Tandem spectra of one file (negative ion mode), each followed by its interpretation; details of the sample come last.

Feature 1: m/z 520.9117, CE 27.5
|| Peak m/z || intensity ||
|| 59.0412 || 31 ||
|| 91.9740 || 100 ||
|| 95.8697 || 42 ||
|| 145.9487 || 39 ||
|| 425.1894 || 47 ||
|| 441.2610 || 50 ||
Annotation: Reads as inorganic or metal-containing ion. A better scan would help confirm this. Confidence 0.78. It comes off at 980 s.

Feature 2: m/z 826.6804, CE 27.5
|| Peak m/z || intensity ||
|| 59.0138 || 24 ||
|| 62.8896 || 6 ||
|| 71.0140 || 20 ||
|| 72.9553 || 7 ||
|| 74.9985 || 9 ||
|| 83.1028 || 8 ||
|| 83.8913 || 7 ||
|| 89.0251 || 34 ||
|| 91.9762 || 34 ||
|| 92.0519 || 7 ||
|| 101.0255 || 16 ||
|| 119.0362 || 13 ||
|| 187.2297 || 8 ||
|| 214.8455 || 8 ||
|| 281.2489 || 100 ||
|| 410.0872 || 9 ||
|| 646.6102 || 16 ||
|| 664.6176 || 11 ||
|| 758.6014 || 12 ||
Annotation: Best ion formula, uncertain: C48H92NO9-. This ion alone may not settle the call. Confidence 0.66. It comes off at 996 s.
Fragment ions: m/z 59.0138 C2H3O2-; m/z 71.0140 C3H3O2-; m/z 89.0251 C3H5O3-; m/z 92.0519 C6H6N-; m/z 101.0255 C4H5O3-; m/z 119.0362 C4H7O4-; m/z 281.2489 C18H33O2-; m/z 646.6102 C46H78O-•; m/z 664.6176 C46H80O2-•

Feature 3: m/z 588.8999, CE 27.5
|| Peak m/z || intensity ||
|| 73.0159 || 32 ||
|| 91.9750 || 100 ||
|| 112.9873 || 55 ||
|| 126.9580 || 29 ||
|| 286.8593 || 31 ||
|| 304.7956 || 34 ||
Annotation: Reads as inorganic or metal-containing ion. Confidence 0.65. It comes off at 968 s.

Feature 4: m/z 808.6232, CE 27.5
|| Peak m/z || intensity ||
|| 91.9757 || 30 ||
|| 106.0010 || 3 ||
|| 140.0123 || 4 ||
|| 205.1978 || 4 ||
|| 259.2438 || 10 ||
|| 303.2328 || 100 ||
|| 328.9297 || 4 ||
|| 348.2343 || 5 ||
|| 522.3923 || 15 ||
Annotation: Tentatively the lipid PE O-42:4 (C47H88NO7P, [M-H]-). Confidence 0.51. It comes off at 1005 s.
Fragment ions: m/z 140.0123 C2H7NO4P-; m/z 205.1978 C15H25-; m/z 259.2438 C19H31-; m/z 303.2328 C20H31O2-; m/z 522.3923 C27H57NO6P-

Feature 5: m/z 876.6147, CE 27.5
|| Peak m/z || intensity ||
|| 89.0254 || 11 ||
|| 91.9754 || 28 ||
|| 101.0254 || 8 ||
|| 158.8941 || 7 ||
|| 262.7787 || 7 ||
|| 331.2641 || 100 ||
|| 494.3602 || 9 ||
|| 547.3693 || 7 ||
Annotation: Fragments with one fitting formula: 101.0254 C4H5O3-, 89.0254 C3H5O3-. It comes off at 975 s.

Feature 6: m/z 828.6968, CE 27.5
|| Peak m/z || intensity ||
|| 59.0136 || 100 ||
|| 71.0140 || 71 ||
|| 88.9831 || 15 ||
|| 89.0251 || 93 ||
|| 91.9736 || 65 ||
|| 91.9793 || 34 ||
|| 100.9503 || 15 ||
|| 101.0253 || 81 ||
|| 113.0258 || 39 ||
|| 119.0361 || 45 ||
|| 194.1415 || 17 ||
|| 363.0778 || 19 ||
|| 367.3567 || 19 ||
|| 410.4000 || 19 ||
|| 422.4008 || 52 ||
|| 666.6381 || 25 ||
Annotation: Fragments with one fitting formula: 113.0258 C5H5O3-, 101.0253 C4H5O3-, 89.0251 C3H5O3-, 71.0140 C3H3O2-, 59.0136 C2H3O2-. Possible markers: 113.0258 (hexuronic acid or hexose fragment), 89.0251 (lactate). It comes off at 978 s.

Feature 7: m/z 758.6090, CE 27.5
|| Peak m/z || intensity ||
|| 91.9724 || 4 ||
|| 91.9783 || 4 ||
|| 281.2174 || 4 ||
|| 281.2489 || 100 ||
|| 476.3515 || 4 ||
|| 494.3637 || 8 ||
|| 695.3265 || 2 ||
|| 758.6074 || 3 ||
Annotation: Likely formula C43H86NO7P ([M-H]-, ion C43H85NO7P-). Likely class: Glycerophospholipids. Confidence 0.99. It comes off at 996 s.
Fragment ions: m/z 281.2489 C18H33O2-; m/z 494.3637 C25H53NO6P-; m/z 758.6074 precursor

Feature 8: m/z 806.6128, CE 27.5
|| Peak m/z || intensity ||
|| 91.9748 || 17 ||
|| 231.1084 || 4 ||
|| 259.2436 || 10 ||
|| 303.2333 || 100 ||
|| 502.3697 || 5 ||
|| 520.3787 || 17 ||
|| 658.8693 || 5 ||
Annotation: Likely formula C47H86NO7P ([M-H]-, ion C47H85NO7P-). Likely class: Glycerophospholipids. Confidence 0.83. It comes off at 983 s.
Fragment ions: m/z 259.2436 C19H31-; m/z 303.2333 C20H31O2-; m/z 502.3697 C27H53NO5P-; m/z 520.3787 C27H55NO6P-

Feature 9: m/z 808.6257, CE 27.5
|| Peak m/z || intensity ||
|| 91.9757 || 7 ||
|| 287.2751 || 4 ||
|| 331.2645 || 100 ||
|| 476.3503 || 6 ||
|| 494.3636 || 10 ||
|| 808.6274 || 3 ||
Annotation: Tentatively the lipid PE O-42:4 (C47H88NO7P, [M-H]-). Confidence 0.53. It comes off at 973 s.
Fragment ions: m/z 331.2645 C22H35O2-; m/z 476.3503 C25H51NO5P-; m/z 494.3636 C25H53NO6P-; m/z 808.6274 precursor

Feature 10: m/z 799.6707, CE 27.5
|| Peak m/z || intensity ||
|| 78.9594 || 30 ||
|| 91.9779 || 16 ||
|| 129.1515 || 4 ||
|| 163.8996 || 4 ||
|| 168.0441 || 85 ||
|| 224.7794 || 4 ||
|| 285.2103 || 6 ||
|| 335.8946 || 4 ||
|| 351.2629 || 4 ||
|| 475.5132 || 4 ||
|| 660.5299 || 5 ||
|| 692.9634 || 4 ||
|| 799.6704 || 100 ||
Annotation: Likely formula C46H93N2O6P ([M-H]-, ion C46H92N2O6P-). Confidence 0.82. It comes off at 999 s.
Fragment ions: m/z 78.9594 O3P-; m/z 168.0441 C4H11NO4P-; m/z 799.6704 precursor

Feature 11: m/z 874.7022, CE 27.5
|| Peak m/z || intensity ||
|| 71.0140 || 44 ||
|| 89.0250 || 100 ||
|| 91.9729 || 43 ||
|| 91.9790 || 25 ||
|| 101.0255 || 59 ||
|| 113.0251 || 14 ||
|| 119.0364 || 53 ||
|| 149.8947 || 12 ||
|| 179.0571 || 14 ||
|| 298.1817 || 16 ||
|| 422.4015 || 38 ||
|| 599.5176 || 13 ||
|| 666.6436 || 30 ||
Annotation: Fragments with one fitting formula: 113.0251 C5H5O3-, 101.0255 C4H5O3-, 89.0250 C3H5O3-, 71.0140 C3H3O2-. Possible markers: 89.0250 (lactate). It comes off at 978 s.

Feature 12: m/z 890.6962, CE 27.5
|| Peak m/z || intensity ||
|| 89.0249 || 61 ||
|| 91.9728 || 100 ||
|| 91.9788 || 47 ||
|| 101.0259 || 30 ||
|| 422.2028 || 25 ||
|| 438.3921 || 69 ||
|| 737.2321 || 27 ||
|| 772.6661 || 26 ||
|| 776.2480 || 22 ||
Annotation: Best ion formula, uncertain: C49H96NO12-. A better scan would help confirm this. It comes off at 959 s.

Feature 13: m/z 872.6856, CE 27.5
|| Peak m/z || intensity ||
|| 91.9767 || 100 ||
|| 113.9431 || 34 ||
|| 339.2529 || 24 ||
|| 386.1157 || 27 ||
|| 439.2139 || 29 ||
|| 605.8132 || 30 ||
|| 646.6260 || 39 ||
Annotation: Best ion formula, uncertain: C49H94NO11-. Some main peaks are unassigned, so the spectrum may be mixed. It comes off at 998 s.

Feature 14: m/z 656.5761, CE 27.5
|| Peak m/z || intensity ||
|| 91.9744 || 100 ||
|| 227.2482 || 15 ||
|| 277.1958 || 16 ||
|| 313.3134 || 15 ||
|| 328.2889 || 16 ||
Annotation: Composition C40H79ClNO3-; not identified further. This ion alone may not settle the call. Some main peaks are unassigned, so the spectrum may be mixed. It comes off at 1002 s.

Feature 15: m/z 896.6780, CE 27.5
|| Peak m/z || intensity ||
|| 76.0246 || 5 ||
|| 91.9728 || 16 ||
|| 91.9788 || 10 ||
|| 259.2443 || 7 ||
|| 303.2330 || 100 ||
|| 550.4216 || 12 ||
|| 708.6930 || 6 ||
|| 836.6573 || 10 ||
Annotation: Tentatively the lipid PC O-42:4 (C50H94NO7P, [M+HCOO]-). A better scan would help confirm this. Confidence 0.67. It comes off at 996 s.
Fragment ions: m/z 259.2443 C19H31-; m/z 303.2330 C20H31O2-; m/z 708.6930 C45H90NO4-; m/z 836.6573 C49H91NO7P- loss of C2H4O2

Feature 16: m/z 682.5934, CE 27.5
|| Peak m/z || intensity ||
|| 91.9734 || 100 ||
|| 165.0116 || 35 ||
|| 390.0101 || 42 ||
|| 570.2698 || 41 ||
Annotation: Composition C42H81ClNO3-; not identified further. This ion alone may not settle the call. Some main peaks are unassigned, so the spectrum may be mixed. It comes off at 994 s.

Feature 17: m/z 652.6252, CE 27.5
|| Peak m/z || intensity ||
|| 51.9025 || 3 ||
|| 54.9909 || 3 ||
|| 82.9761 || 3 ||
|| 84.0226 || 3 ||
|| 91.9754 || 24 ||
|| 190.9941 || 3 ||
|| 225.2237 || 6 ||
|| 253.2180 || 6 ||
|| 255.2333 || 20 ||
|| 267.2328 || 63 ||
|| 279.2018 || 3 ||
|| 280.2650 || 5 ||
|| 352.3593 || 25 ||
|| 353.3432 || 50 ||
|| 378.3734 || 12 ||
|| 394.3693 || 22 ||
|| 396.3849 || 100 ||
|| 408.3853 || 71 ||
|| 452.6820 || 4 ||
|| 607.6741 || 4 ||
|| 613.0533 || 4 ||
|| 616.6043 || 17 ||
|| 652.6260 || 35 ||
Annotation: Tentatively the lipid Cer 41:0;O3 (C41H83NO4, [M-H]-). Confidence 0.62. It comes off at 1002 s.
Fragment ions: m/z 225.2237 C15H29O-; m/z 253.2180 C16H29O2-; m/z 255.2333 C16H31O2-; m/z 267.2328 C17H31O2-; m/z 280.2650 C18H34NO-; m/z 352.3593 C23H46NO-; m/z 353.3432 C23H45O2-; m/z 378.3734 C25H48NO-; m/z 394.3693 C25H48NO2-; m/z 396.3849 C25H50NO2-; m/z 408.3853 C26H50NO2-; m/z 616.6043 C41H78NO2- loss of 2 H2O; m/z 652.6260 precursor

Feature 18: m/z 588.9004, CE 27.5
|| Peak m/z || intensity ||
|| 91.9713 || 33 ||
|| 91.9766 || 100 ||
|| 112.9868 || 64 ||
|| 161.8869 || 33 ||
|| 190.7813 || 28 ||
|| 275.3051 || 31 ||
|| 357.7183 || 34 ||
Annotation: Reads as inorganic or metal-containing ion. Confidence 0.80. It comes off at 989 s.

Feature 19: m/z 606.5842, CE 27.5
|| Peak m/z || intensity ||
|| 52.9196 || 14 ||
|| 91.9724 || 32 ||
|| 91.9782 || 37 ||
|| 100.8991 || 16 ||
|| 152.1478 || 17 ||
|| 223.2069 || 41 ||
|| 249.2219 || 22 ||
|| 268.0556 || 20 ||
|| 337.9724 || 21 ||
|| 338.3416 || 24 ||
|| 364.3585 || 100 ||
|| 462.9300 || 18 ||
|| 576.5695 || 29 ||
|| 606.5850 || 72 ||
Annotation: Likely formula C39H77NO3 ([M-H]-, ion C39H76NO3-). It comes off at 961 s.

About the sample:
Organism or sample type: Mus musculus
MS platform: Thermo Q Exactive Orbitrap
Sample: medium: high-fat diet; treatment: vehicle; material: blood plasma; chromatography: Reversed phase; Thermo Acclaim C30 (150 x 2.1mm,3um); sample source: Plasma; diet: HFD
Data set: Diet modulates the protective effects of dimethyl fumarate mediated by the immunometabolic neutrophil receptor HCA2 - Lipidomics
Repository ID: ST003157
